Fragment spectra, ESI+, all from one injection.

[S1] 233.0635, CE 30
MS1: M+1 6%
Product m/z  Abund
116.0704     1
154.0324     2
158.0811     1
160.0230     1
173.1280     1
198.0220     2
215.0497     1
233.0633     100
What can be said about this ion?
Ion formula C7H14NaO7+; adduct and structure open. This ion alone may not settle the call. Elutes at 7.9 min.

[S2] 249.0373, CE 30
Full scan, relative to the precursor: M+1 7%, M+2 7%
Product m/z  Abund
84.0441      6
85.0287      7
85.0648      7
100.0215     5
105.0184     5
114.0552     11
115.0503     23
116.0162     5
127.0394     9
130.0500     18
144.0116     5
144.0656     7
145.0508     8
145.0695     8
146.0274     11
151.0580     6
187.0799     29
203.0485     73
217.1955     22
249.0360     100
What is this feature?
Ion formula C7H14KO7+; adduct and structure open. This ion alone may not settle the call. Much of the strong signal is not assigned to this ion. Elutes at 7.9 min.

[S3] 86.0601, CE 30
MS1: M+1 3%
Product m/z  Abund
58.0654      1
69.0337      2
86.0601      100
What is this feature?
C4H8NO+; most likely C4H7NO as [M+H]+. No structure assigned. Elutes at 7.9 min.
Assigned peaks: 58.0654 = C3H8N+ | 69.0337 = C4H5O+ | 86.0601 = C4H8NO+ (precursor)

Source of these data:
Organism or sample type: Arabidopsis thaliana
Instrument: Thermo Q Exactive HF hybrid Orbitrap
Sample: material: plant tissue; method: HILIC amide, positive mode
Dataset: Arabidopsis Nit1 knockout metabolomics
